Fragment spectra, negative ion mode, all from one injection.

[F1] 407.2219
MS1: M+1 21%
(108.8455,28),(152.9956,1000) (C3H6O5P-),(171.0061,500) (C3H8O6P-)
Probably LPA 16:1, C19H37O7P, as [M-H]-. RT 419 s. Energy setting: 30.

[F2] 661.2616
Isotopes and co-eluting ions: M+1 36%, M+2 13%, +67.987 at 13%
(152.9954,188),(241.0125,161),(277.2165,157) (C18H29O2-),(315.0481,105),(413.2091,52),(443.2207,28),(593.2736,1000) (C27H46O12P- (CHNaO2 lost))
A weak lead: LPI 18:3, C27H47O12P, [M-H+HCOONa]-. This ion alone may not settle the call. RT 396 s. Energy setting: 30.

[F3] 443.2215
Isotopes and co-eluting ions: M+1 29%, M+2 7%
(185.0221,162) (C4H10O6P-),(231.2127,151) (C17H27-),(275.2011,1000) (C18H27O2- (C4H9O5P lost))
Likely formula C22H37O7P ([M-H]-, ion C22H36O7P-). Likely class: Glycerophospholipids. RT 393 s. Energy setting: 30.
Candidates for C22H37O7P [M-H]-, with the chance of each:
  CCC=CCC=CCC=CCC=CCCCCC(=O)OCC(O)COP(=O)(O)OC (in silico), p=12%
  CCC=CCC=CCC=CCC=CCCCCC(=O)OC(CO)COP(=O)(O)OC (in silico), p=6%
  not listed, p=82%

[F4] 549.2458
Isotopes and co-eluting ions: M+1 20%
(152.9955,569),(171.0074,58),(227.0327,84),(245.0433,1000),(253.2166,551) (C16H29O2-),(379.2862,57),(380.2895,62),(381.2946,152),(481.2596,621)
Probably LPG 16:1, C22H43O9P, as [M-H+HCOONa]-. This ion alone may not settle the call. RT 428 s. Energy setting: 30.

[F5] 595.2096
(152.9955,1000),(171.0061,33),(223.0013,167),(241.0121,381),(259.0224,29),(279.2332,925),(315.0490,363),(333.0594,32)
Formula candidates: C32H36O9P-, score 0.14. The spectrum may be mixed. RT 405 s. Energy setting: 30.

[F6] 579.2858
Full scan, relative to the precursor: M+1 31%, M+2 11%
(125.0244,10) (C6H5O3-),(148.9914,12) (C4H5O4S-),(152.9864,13) (C3H5O5S-),(164.9861,27) (C4H5O5S-),(206.9967,13) (C6H7O6S-),(225.0077,125) (C6H9O7S-),(279.2328,13) (C18H31O2-),(299.0443,29) (C9H15O9S-),(579.2859,1000) (C27H47O11S- precursor)
Probably SQMG 18:2, C27H48O11S, as [M-H]-. RT 411 s. Energy setting: 30.

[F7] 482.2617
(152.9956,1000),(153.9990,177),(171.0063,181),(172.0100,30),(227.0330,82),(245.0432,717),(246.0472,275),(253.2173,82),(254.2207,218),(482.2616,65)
Probably LPG 16:1, C22H43O9P, as [M-H]-. The selected precursor is its M+1 isotope peak. RT 426 s. Energy setting: 30.

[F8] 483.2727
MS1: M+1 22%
(152.9955,85) (C3H6O5P-),(255.2331,1000) (C16H31O2-)
A weak lead: LPG 16:0, C22H45O9P, [M-H]-. RT 426 s. Energy setting: 30.

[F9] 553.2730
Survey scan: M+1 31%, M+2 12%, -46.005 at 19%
(125.0238,17) (C6H5O3-),(164.9858,38) (C4H5O5S-),(206.9955,20) (C6H7O6S-),(225.0066,166) (C6H9O7S-),(243.0153,16) (C9H7O8-),(253.2175,29) (C16H29O2-),(277.2187,28),(278.2210,30),(299.0443,38) (C9H15O9S-),(553.2703,1000) (C25H45O11S- precursor)
The ion is C25H45O11S-. Likely class: Glycerolipids. A better scan would help confirm this. RT 391 s. Energy setting: 30.

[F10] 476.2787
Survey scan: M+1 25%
(279.2336,1000) (C18H31O2- (C5H12NO5P lost))
Likely formula C23H44NO7P ([M-H]-, ion C23H43NO7P-). RT 402 s. Energy setting: 30.

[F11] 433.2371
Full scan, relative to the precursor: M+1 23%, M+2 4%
(150.9806,23),(152.9955,1000) (C3H6O5P-),(171.0060,24),(279.2328,30)
Probably LPA 18:2, C21H39O7P, as [M-H]-. RT 426 s. Energy setting: 30.

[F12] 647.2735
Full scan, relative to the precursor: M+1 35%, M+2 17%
(225.0094,32),(299.0427,32),(579.2116,27),(579.2859,1000) (C27H47O11S- (CHNaO2 lost))
A weak lead: SQMG 18:2, C27H48O11S, [M-H+HCOONa]-. This ion alone may not settle the call. RT 408 s. Energy setting: 30.

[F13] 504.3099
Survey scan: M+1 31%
(242.0805,30),(279.2334,1000) (C18H31O2-)
Likely formula C25H48NO7P ([M-H]-, ion C25H47NO7P-). Likely class: Glycerophospholipids. RT 409 s. Energy setting: 30.
Candidates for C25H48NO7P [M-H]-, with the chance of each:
  CCCCCC=CCC=CCCCCCCCC(=O)OCC(O)COP(=O)(O)OCCN(C)C (in silico), p=13%
  CCCCCC=CCC=CCCCCCCCC(=O)OC(CO)COP(=O)(O)OCCN(C)C, p=13%
  not listed, p=74%

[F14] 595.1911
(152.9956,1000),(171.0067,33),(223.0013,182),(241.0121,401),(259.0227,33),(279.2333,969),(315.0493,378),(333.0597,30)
Formula candidates: C23H36N2O14P-, score 0.25. The spectrum may be mixed. RT 406 s. Energy setting: 30.

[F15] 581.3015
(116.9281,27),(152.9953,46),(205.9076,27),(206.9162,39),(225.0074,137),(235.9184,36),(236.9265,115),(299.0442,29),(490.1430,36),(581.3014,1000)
A weak lead: SQMG 18:1, C27H50O11S, [M-H]-. The spectrum may be mixed. RT 427 s. Energy setting: 30.

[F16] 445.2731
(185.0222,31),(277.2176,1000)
Formula candidates: C23H42O6P-, score 0.88. If right, neutral C23H43O6P, [M-H]-. The spectrum may be mixed. RT 413 s. Energy setting: 30.

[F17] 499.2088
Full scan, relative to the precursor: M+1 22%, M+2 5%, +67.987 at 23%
(152.9954,1000),(227.0312,49),(271.2284,240) (C16H31O3-)
Probably LPA 18:3, C21H37O7P, as [M-H+HCOONa]-. This ion alone may not settle the call. RT 399 s. Energy setting: 30.

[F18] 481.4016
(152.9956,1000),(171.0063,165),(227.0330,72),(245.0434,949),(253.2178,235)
Reads as multiply charged ion. This ion alone may not settle the call. The spectrum may be mixed. RT 422 s. Energy setting: 30.

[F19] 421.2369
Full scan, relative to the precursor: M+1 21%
(185.0211,24),(253.2175,1000) (C16H29O2- (C4H9O5P lost)),(253.5268,26)
Likely formula C20H39O7P ([M-H]-, ion C20H38O7P-). Likely class: Glycerophospholipids. A better scan would help confirm this. RT 420 s. Energy setting: 30.
Candidates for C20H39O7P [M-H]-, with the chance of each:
  CCCCCCC=CCCCCCCCC(=O)OCC(O)COP(=O)(O)OC (in silico), p=16%
  CCCCCCC=CCCCCCCCC(=O)OC(CO)COP(=O)(O)OC (in silico), p=3%
  not listed, p=81%

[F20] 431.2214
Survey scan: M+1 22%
(150.9811,57),(152.9953,1000) (C3H6O5P-),(263.2017,490) (C17H27O2- (C4H9O5P lost))
Probably LPA 18:3, C21H37O7P, as [M-H]-. RT 395 s. Energy setting: 30.

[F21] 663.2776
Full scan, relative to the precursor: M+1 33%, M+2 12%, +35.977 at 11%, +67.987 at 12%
(152.9955,367),(171.0061,22),(223.0018,87),(241.0126,98),(279.2324,195) (C18H31O2-),(315.0492,189),(595.2894,1000) (C27H48O12P- (CHNaO2 lost))
Probably LPI 18:2, C27H49O12P, as [M-H+HCOONa]-. This ion alone may not settle the call. RT 402 s. Energy setting: 30.

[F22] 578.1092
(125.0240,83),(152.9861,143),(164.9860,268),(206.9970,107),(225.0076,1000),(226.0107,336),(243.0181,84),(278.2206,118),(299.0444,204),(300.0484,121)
Formula candidates: C24H24N3O12S-, score 0.25. The spectrum may be mixed. RT 384 s. Energy setting: 30.

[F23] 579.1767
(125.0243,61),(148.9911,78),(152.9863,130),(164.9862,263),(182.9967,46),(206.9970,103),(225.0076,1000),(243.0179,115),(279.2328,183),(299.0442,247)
Formula candidates: C24H35O14S-, score 0.08. The spectrum may be mixed. RT 403 s. Energy setting: 30.

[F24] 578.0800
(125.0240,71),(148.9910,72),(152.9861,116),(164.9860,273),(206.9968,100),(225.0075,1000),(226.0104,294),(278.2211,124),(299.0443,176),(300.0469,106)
Formula candidates: C16H26N3O16P2-, score 0.74. If right, neutral C16H27N3O16P2, [M-H]-. The spectrum may be mixed. RT 386 s. Energy setting: 30.

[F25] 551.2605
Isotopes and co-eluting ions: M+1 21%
(152.9946,115),(227.0330,25),(235.8965,22),(245.0417,33),(255.2332,1000) (C16H31O2-),(481.2510,30),(483.2726,153)
Probably LPG 16:0, C22H45O9P, as [M-H+HCOONa]-. This ion alone may not settle the call. RT 430 s. Energy setting: 30.

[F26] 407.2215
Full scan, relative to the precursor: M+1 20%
(150.9795,53) (C3H4O5P-),(152.9953,1000) (C3H6O5P-),(171.0061,475) (C3H8O6P-)
Probably LPA 16:1, C19H37O7P, as [M-H]-. RT 429 s. Energy setting: 30.

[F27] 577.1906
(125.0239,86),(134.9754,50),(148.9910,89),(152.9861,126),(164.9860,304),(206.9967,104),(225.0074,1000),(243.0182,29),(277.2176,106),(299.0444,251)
Formula candidates: C24H37N2O10S2-, score 0.08. The spectrum may be mixed. RT 389 s. Energy setting: 30.

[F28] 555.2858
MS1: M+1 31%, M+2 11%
(125.0238,13) (C6H5O3-),(148.9904,11) (C4H5O4S-),(152.9857,15) (C3H5O5S-),(164.9855,44) (C4H5O5S-),(206.9967,15) (C6H7O6S-),(225.0075,152) (C6H9O7S-),(255.2332,17) (C16H31O2-),(280.2379,15),(299.0446,35) (C9H15O9S-),(555.2857,1000) (C25H47O11S- precursor)
Tentatively CCCCCCCCCCCCCCCC(=O)OC(CO)COC1OC(CS(=O)(=O)O)C(O)C(O)C1O or a related isomer (C25H48O11S, [M-H]-). Likely class: Glycerolipids. RT 425 s. Energy setting: 30.

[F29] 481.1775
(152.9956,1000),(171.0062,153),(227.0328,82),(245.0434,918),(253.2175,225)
Formula candidates: C20H35O9P2-, score 0.86. If right, neutral C20H36O9P2, [M-H]-. If C20H35O9P2-: peaks explained: 253.2175 C16H29O2-, 171.0062 C3H8O6P-, 152.9956 C3H6O5P-. The spectrum may be mixed. RT 423 s. Energy setting: 30.

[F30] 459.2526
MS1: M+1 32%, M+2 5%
(125.0006,30),(208.3512,24),(277.2179,1000) (C18H29O2- (C5H11O5P lost))
Likely formula C23H41O7P ([M-H]-, ion C23H40O7P-). RT 422 s. Energy setting: 30.
Candidates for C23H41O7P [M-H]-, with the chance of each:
  CCC=CCC=CCC=CCCCCCCCC(=O)OCC(O)COP(=O)(O)OCC, p=41%
  not listed, p=59%

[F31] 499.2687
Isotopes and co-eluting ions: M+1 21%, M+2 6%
(152.9962,526) (C3H6O5P-),(227.0335,208),(245.0416,134) (C6H14O8P-),(271.2287,1000) (C16H31O3-),(499.2662,87) (C22H44O10P- precursor)
Tentative composition C22H44O10P-. RT 395 s. Energy setting: 30.

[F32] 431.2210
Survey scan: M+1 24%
(150.9795,28),(152.9955,1000) (C3H6O5P-),(171.0064,27),(277.2179,21)
Likely formula C21H37O7P ([M-H]-, ion C21H36O7P-). Likely class: Glycerophospholipids. RT 406 s. Energy setting: 30.

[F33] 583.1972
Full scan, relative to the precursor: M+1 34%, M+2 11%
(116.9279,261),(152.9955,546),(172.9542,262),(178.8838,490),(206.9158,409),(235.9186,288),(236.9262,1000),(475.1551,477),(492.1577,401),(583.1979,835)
Unassigned. RT 427 s. Energy setting: 30.

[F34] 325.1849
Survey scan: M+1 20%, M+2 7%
(170.0033,67),(183.0118,1000) (C8H7O3S- (C10H22 lost)),(184.0199,171) (C8H8O3S-•),(197.0279,43) (C9H9O3S- (C9H20 lost)),(198.0375,26),(325.1845,763) (C18H29O3S- precursor)
Tentatively 4-dodecan-6-ylbenzenesulfonic acid, CCCCCCC(CCCCC)c1ccc(S(=O)(=O)O)cc1 or a related isomer (C18H30O3S, [M-H]-). Likely class: Benzene and substituted derivatives. RT 430 s. Energy setting: 30.
Candidates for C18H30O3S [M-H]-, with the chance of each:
  4-dodecan-3-ylbenzenesulfonic acid, CCCCCCCCCC(CC)c1ccc(S(=O)(=O)O)cc1, p=30%
  4-dodecan-2-ylbenzenesulfonic acid, CCCCCCCCCCC(C)c1ccc(S(=O)(=O)O)cc1, p=9%
  4-dodecan-6-ylbenzenesulfonic acid, CCCCCCC(CCCCC)c1ccc(S(=O)(=O)O)cc1, p=3%
  4-(4,6,8-trimethylnonan-3-yl)benzenesulfonic acid, CCC(c1ccc(S(=O)(=O)O)cc1)C(C)CC(C)CC(C)C, p=3%
  not listed, p=55%

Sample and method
Sample origin: Ipomoea batatas
Acquired on: Shimadzu LCMS-9030
Preparation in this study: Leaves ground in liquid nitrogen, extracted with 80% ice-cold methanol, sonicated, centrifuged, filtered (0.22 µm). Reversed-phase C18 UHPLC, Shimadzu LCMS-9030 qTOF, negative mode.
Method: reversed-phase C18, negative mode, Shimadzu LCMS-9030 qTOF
Material: leaves
Extract: 80% methanol
Strain: Atacama
Run details: chromatography: Reversed phase; Shim pack Velox C18 (100 x 2.1 mm, 2.7 um)
Data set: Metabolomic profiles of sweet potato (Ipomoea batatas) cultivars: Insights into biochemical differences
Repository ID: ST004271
